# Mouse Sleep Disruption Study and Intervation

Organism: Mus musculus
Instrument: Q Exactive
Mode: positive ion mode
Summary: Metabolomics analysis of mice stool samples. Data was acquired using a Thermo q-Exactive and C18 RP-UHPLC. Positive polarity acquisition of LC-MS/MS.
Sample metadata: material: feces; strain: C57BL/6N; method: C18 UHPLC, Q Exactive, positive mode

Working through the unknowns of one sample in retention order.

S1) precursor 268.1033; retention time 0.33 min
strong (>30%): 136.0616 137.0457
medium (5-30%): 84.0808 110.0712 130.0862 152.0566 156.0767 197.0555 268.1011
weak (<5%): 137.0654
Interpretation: Likely Adenosine, Nc1ncnc2c1ncn2C1OC(CO)C(O)C1O (C10H13N5O4, [M+H]+). (p = 0.76).
Peak assignments: m/z 84.0808 C5H10N+; m/z 110.0712 C5H8N3+; m/z 130.0862 C6H12NO2+; m/z 136.0616 C5H6N5+ protonated adenine; m/z 137.0457 C5H5N4O+; m/z 152.0566 C5H6N5O+; m/z 156.0767 C6H10N3O2+; m/z 197.0555 C8H9N2O4+ (C2H5N3 lost); m/z 268.1011 precursor
Structure candidates for C10H13N5O4 [M+H]+, most likely first: Adenosine, Nc1ncnc2c1ncn2C1OC(CO)C(O)C1O: 0.76; something else: 0.24

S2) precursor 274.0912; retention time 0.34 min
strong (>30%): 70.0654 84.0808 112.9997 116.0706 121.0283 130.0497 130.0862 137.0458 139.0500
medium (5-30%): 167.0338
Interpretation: Ion formula probably C11H16NO7+. (p = 0.53).
Peak assignments: m/z 70.0654 C4H8N+; m/z 84.0808 C5H10N+; m/z 116.0706 C5H10NO2+; m/z 121.0283 C7H5O2+; m/z 130.0497 C5H8NO3+; m/z 130.0862 C6H12NO2+; m/z 167.0338 C8H7O4+

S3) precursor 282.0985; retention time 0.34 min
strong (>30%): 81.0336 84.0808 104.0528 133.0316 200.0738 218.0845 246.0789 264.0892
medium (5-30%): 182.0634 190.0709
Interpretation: Ion C10H20NO6S+, likely [M+H]+ of C10H19NO6S; structure open. (p = 0.85).
Peak assignments: m/z 81.0336 C5H5O+; m/z 84.0808 C5H10N+; m/z 104.0528 C4H10NS+; m/z 133.0316 C5H9O2S+; m/z 182.0634 C9H12NOS+; m/z 190.0709 C7H12NO5+ (C3H8OS lost); m/z 200.0738 C9H14NO2S+ (CH6O4 lost); m/z 218.0845 C9H16NO3S+ (CH2O2 + H2O lost); m/z 246.0789 C10H16NO4S+ (2 H2O lost); m/z 264.0892 C10H18NO5S+ (H2O lost)
Structure candidates for C10H19NO6S [M+H]+, most likely first: CSCCC(NCC(=O)C(O)C(O)CO)C(=O)O: 0.12; something else: 0.88

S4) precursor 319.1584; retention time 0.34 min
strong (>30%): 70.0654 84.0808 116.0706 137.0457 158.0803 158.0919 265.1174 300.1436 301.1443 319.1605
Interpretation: Ion formula probably C12H23N4O6+. (p = 0.72).
Peak assignments: m/z 70.0654 C4H8N+; m/z 84.0808 C5H10N+; m/z 116.0706 C5H10NO2+; m/z 137.0457 C5H5N4O+; m/z 158.0803 C7H12NO3+; m/z 158.0919 C6H12N3O2+; m/z 300.1436 C12H20N4O5+•; m/z 319.1605 precursor

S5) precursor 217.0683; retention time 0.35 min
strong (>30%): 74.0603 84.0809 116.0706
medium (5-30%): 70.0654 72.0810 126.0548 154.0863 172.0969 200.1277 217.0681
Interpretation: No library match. No confident formula. By mass alone: 74.0603 C3H8NO+, 70.0654 C4H8N+. Possible markers: 70.0654 (proline immonium).

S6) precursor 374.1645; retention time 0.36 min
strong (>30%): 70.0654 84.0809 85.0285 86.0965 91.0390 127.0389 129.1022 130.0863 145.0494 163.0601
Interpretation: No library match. No confident formula. By mass alone: 91.0390 C3H7O3+, 86.0965 C5H12N+, 85.0285 C4H5O2+, 84.0809 C5H10N+, 70.0654 C4H8N+. Possible markers: 86.0965 (leucine or isoleucine immonium), 84.0809 (lysine or pipecolate immonium), 70.0654 (proline immonium).

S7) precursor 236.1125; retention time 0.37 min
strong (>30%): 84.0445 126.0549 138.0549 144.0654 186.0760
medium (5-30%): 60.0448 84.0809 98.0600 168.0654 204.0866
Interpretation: Likely Methyl 2-acetamido-2-deoxy-glucopyranoside, COC1OC(CO)C(O)C(O)C1NC(C)=O or a close isomer (C9H17NO6, [M+H]+). (p = 0.82).
Peak assignments: m/z 60.0448 C2H6NO+; m/z 84.0445 C4H6NO+; m/z 84.0809 C5H10N+; m/z 98.0600 C5H8NO+; m/z 126.0549 C6H8NO2+; m/z 138.0549 C7H8NO2+ (C2H10O4 lost); m/z 144.0654 C6H10NO3+ (C3H8O3 lost); m/z 168.0654 C8H10NO3+ (CH8O3 lost); m/z 186.0760 C8H12NO4+ (CH6O2 lost); m/z 204.0866 C8H14NO5+ (CH4O lost)
Structure candidates for C9H17NO6 [M+H]+, most likely first: Methyl 2-acetamido-2-deoxy-glucopyranoside, COC1OC(CO)C(O)C(O)C1NC(C)=O: 0.29; COC1OC(CO)C(O)C(NC(C)=O)C1O: 0.04; COC1OC(C(O)CO)C(O)C1NC(C)=O: 0.03; something else: 0.64

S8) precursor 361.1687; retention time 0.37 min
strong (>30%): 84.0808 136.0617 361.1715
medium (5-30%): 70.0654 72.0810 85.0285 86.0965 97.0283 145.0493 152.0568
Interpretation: Ion C14H25N4O7+, likely [M+H]+ of C14H24N4O7; structure open. (p = 0.82).
Peak assignments: m/z 70.0654 C4H8N+; m/z 72.0810 C4H10N+; m/z 84.0808 C5H10N+; m/z 85.0285 C4H5O2+; m/z 86.0965 C5H12N+; m/z 97.0283 C5H5O2+; m/z 145.0493 C6H9O4+; m/z 361.1715 precursor

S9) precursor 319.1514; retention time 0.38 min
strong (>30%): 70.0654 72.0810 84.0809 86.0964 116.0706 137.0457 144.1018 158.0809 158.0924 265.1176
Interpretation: Ion C13H23N2O7+, likely [M+H]+ of C13H22N2O7; structure open. A better scan would help confirm this. (p = 0.79).
Peak assignments: m/z 70.0654 C4H8N+; m/z 72.0810 C4H10N+; m/z 84.0809 C5H10N+; m/z 86.0964 C5H12N+; m/z 116.0706 C5H10NO2+; m/z 144.1018 C7H14NO2+; m/z 158.0809 C7H12NO3+; m/z 265.1176 C13H17N2O4+ (3 H2O lost)

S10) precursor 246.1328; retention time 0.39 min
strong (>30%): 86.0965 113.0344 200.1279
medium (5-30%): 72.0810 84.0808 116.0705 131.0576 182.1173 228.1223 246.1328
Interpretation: Ion formula probably C11H20NO5+. (p = 0.78).
Peak assignments: m/z 72.0810 C4H10N+; m/z 84.0808 C5H10N+; m/z 86.0965 C5H12N+; m/z 116.0705 C5H10NO2+; m/z 182.1173 C10H16NO2+ (CH2O2 + H2O lost); m/z 200.1279 C10H18NO3+ (CH2O2 lost); m/z 228.1223 C11H18NO4+ (H2O lost); m/z 246.1328 precursor

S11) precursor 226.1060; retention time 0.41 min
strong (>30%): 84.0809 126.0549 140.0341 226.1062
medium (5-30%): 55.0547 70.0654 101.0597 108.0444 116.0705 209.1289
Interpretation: Ion C11H16NO4+, likely [M+H]+ of C11H15NO4; structure open. (p = 0.85).
Peak assignments: m/z 55.0547 C4H7+; m/z 70.0654 C4H8N+; m/z 84.0809 C5H10N+; m/z 101.0597 C5H9O2+; m/z 108.0444 C6H6NO+; m/z 116.0705 C5H10NO2+; m/z 126.0549 C6H8NO2+; m/z 140.0341 C6H6NO3+ (C5H10O lost); m/z 226.1062 precursor

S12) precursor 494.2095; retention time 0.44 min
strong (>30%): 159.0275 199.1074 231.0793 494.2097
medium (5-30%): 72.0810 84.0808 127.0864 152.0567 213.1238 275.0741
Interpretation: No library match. No confident formula. By mass alone: 84.0808 C5H10N+, 72.0810 C4H10N+. Possible markers: 84.0808 (lysine or pipecolate immonium).

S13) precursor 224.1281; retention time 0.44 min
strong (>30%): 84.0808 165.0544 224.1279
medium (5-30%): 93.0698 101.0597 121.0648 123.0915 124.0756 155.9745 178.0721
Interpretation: Ion formula probably C12H18NO3+. (p = 0.60).
Peak assignments: m/z 84.0808 C5H10N+; m/z 93.0698 C7H9+; m/z 101.0597 C5H9O2+; m/z 121.0648 C8H9O+; m/z 124.0756 C7H10NO+; m/z 165.0544 C9H9O3+ (C3H9N lost); m/z 224.1279 precursor

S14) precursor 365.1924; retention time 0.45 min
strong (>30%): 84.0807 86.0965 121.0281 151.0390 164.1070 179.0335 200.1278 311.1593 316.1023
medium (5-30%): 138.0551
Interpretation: Ion C15H29N2O8+, likely [M+H]+ of C15H28N2O8; structure open. (p = 0.72).
Peak assignments: m/z 84.0807 C5H10N+; m/z 86.0965 C5H12N+; m/z 121.0281 C7H5O2+; m/z 138.0551 C7H8NO2+; m/z 151.0390 C8H7O3+; m/z 164.1070 C10H14NO+; m/z 179.0335 C9H7O4+; m/z 200.1278 C10H18NO3+; m/z 311.1593 C15H23N2O5+ (3 H2O lost)

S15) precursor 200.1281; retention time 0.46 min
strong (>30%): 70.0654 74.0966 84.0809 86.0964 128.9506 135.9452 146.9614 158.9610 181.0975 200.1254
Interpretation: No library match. No confident formula. By mass alone: 86.0964 C5H12N+, 84.0809 C5H10N+, 74.0966 C4H12N+, 70.0654 C4H8N+. Possible markers: 86.0964 (leucine or isoleucine immonium), 84.0809 (lysine or pipecolate immonium), 70.0654 (proline immonium).

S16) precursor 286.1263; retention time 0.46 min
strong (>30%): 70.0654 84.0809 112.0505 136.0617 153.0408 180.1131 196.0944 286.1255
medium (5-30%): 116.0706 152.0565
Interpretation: Ion formula C11H21NNaO6+; adduct and structure open. Another ion of the same compound would help confirm this.

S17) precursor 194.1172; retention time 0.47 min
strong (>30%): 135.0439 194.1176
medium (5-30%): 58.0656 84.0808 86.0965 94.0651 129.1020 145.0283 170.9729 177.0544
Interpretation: Ion C11H16NO2+, likely [M+H]+ of C11H15NO2; structure open. (p = 0.81).
Peak assignments: m/z 58.0656 C3H8N+; m/z 84.0808 C5H10N+; m/z 86.0965 C5H12N+; m/z 94.0651 C6H8N+; m/z 135.0439 C8H7O2+ (C3H9N lost); m/z 194.1176 precursor

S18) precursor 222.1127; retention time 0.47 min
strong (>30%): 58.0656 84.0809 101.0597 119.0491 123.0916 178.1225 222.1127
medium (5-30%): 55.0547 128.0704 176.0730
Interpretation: Ion C12H16NO3+, likely [M+H]+ of C12H15NO3; structure open. (p = 0.76).
Peak assignments: m/z 55.0547 C4H7+; m/z 58.0656 C3H8N+; m/z 84.0809 C5H10N+; m/z 101.0597 C5H9O2+; m/z 119.0491 C8H7O+; m/z 128.0704 C6H10NO2+ (C6H6O lost); m/z 178.1225 C11H16NO+ (CO2 lost); m/z 222.1127 precursor

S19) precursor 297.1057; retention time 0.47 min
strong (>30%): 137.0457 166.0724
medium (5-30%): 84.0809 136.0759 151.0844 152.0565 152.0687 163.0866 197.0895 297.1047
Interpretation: Ion formula probably C11H18N2NaO6+. A better scan would help confirm this.

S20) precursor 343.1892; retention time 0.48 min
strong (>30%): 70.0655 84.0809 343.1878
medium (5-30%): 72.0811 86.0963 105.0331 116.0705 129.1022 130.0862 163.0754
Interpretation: Ion formula probably C17H23N6O2+. This spectrum alone may not be enough to confirm it. (p = 0.57).
Peak assignments: m/z 70.0655 C4H8N+; m/z 72.0811 C4H10N+; m/z 84.0809 C5H10N+; m/z 86.0963 C5H12N+; m/z 105.0331 C7H5O+; m/z 116.0705 C5H10NO2+; m/z 129.1022 C6H13N2O+; m/z 130.0862 C6H12NO2+; m/z 163.0754 C10H11O2+; m/z 343.1878 precursor
Structure candidates for C17H22N6O2 [M+H]+, most likely first: NC(N)=NCCCC1NC(=O)C(Cc2c[nH]c3ccccc23)NC1=O: 0.27; something else: 0.73

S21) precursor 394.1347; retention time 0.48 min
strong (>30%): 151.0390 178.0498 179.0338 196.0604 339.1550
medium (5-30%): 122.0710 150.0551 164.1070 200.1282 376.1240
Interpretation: [M+H]+ of C15H23NO11; a weak lead is CC(=O)NC1C(O)CC(O)(C(=O)O)OC1C(OC(C)=O)C(O)COC(C)=O or something close to it. (p = 0.51).
Peak assignments: m/z 150.0551 C8H8NO2+; m/z 151.0390 C8H7O3+; m/z 164.1070 C10H14NO+; m/z 178.0498 C9H8NO3+; m/z 179.0338 C9H7O4+; m/z 196.0604 C9H10NO4+; m/z 200.1282 C10H18NO3+; m/z 376.1240 C15H22NO10+ (H2O lost)
Structure candidates for C15H23NO11 [M+H]+, most likely first: CC(=O)NC1C(O)CC(O)(C(=O)O)OC1C(OC(C)=O)C(O)COC(C)=O: 0.37; CC(=O)NC1C(O)CC(O)(C(=O)O)OC1C(O)C(COC(C)=O)OC(C)=O: 0.14; CC(=O)NC(C(O)CC(=O)C(=O)O)C(O)C(OC(C)=O)C(O)COC(C)=O: 0.06; CC(=O)NC(C(O)CC(=O)C(=O)O)C(O)C(O)C(COC(C)=O)OC(C)=O: 0.04; something else: 0.39

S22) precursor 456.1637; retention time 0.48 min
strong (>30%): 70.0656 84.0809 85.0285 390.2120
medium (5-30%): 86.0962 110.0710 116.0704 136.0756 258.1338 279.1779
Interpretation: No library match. No confident formula. By mass alone: 116.0704 C5H10NO2+, 110.0710 C5H8N3+, 86.0962 C5H12N+, 85.0285 C4H5O2+, 84.0809 C5H10N+, 70.0656 C4H8N+. Possible markers: 110.0710 (histidine immonium), 86.0962 (leucine or isoleucine immonium), 84.0809 (lysine or pipecolate immonium).

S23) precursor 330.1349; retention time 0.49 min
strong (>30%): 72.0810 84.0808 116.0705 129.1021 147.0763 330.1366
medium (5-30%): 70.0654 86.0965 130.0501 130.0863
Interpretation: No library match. No confident formula. By mass alone: 147.0763 C5H11N2O3+, 130.0501 C5H8NO3+, 116.0705 C5H10NO2+, 86.0965 C5H12N+, 84.0808 C5H10N+, 72.0810 C4H10N+, 70.0654 C4H8N+. Possible markers: 86.0965 (leucine or isoleucine immonium), 84.0808 (lysine or pipecolate immonium), 70.0654 (proline immonium).

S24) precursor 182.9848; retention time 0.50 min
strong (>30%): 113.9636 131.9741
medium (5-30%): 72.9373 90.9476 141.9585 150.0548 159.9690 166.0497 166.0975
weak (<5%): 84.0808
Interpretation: Reads as inorganic or metal-containing ion. (p = 0.80)

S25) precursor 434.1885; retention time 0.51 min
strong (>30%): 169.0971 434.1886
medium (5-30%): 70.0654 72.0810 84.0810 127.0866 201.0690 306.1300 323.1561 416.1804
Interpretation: Ion C17H32N5O4S2+, likely [M+H]+ of C17H31N5O4S2; structure open. (p = 0.86).
Peak assignments: m/z 70.0654 C4H8N+; m/z 72.0810 C4H10N+; m/z 84.0810 C5H10N+; m/z 127.0866 C6H11N2O+; m/z 169.0971 C8H13N2O2+; m/z 306.1300 C12H24N3O2S2+; m/z 323.1561 C12H27N4O2S2+; m/z 416.1804 C17H30N5O3S2+ (H2O lost); m/z 434.1886 precursor

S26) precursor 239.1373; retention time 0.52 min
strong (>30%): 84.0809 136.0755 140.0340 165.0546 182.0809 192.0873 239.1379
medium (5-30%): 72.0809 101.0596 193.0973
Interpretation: Ion formula probably C12H19N2O3+. A better scan would help confirm this. (p = 0.79).
Peak assignments: m/z 72.0809 C4H10N+; m/z 84.0809 C5H10N+; m/z 101.0596 C5H9O2+; m/z 136.0755 C8H10NO+; m/z 140.0340 C6H6NO3+ (C6H13N lost); m/z 165.0546 C9H9O3+ (C3H10N2 lost); m/z 182.0809 C9H12NO3+ (C3H7N lost); m/z 193.0973 C10H13N2O2+ (C2H6O lost); m/z 239.1379 precursor

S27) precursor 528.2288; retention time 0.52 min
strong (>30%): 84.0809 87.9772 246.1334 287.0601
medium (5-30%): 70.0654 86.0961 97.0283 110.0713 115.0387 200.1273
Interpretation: Ion formula probably C21H38NO14+. A better scan would help confirm this. (p = 0.78).
Peak assignments: m/z 70.0654 C4H8N+; m/z 84.0809 C5H10N+; m/z 86.0961 C5H12N+; m/z 97.0283 C5H5O2+; m/z 115.0387 C5H7O3+; m/z 200.1273 C10H18NO3+; m/z 246.1334 C11H20NO5+; m/z 287.0601 C8H15O11+

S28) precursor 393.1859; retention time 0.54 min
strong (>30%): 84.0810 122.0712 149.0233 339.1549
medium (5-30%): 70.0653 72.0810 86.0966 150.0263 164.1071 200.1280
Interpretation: Ion C16H29N2O9+, likely [M+H]+ of C16H28N2O9; structure open. A better scan would help confirm this. (p = 0.70).
Peak assignments: m/z 70.0653 C4H8N+; m/z 72.0810 C4H10N+; m/z 84.0810 C5H10N+; m/z 86.0966 C5H12N+; m/z 149.0233 C8H5O3+; m/z 164.1071 C10H14NO+; m/z 200.1280 C10H18NO3+; m/z 339.1549 C16H23N2O6+ (3 H2O lost)

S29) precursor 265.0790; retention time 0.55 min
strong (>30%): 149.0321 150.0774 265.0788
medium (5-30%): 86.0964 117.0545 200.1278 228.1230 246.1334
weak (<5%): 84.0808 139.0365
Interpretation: Ion formula C10H14N2NaO5+; adduct and structure open.

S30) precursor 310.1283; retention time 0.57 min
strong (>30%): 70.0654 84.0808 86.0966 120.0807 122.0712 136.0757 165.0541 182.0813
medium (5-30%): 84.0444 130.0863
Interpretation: Ion formula probably C15H20NO6+. (p = 0.78).
Peak assignments: m/z 70.0654 C4H8N+; m/z 84.0444 C4H6NO+; m/z 84.0808 C5H10N+; m/z 86.0966 C5H12N+; m/z 120.0807 C8H10N+; m/z 130.0863 C6H12NO2+; m/z 136.0757 C8H10NO+; m/z 165.0541 C9H9O3+; m/z 182.0813 C9H12NO3+
